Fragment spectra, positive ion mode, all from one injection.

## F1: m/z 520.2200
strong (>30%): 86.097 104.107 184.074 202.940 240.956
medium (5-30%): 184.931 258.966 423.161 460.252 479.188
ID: Low-mass fragments fit 104.107 C5H14NO+, 86.097 C5H12N+. Often a marker: 104.107 (choline); isomers are possible. Formula: undetermined. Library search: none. RT 7.2 min.

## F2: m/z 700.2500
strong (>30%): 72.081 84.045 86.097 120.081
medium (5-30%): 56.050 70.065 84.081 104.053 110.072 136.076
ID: Low-mass fragments fit 136.076 C8H10NO+, 120.081 C8H10N+, 110.072 C5H8N3+, 86.097 C5H12N+, 84.081 C5H10N+, 84.045 C4H6NO+, 72.081 C4H10N+, 70.065 C4H8N+, 56.050 C3H6N+. Often a marker: 136.076 (tyrosine immonium), 120.081 (phenylalanine immonium), 86.097 (leucine or isoleucine immonium); isomers are possible. Formula candidates: C37H38N3O11+ (score 0.12, explains 93%); C29H42N5O13S+ (score 0.10, explains 100%). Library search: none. RT 5.2 min.

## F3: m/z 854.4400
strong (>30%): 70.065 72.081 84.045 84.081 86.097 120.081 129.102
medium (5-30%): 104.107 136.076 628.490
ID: Low-mass fragments fit 136.076 C8H10NO+, 120.081 C8H10N+, 104.107 C5H14NO+, 86.097 C5H12N+, 84.081 C5H10N+, 84.045 C4H6NO+, 72.081 C4H10N+, 70.065 C4H8N+. Often a marker: 136.076 (tyrosine immonium), 120.081 (phenylalanine immonium), 86.097 (leucine or isoleucine immonium); isomers are possible. Formula: undetermined. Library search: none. RT 5.9 min.

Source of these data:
Sample origin: Mus musculus
MS platform: Q Exactive
Method: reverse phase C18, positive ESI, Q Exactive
Extract: methanol-water (1:1)
Data set: ABX 3D Mouse Plates 1-16
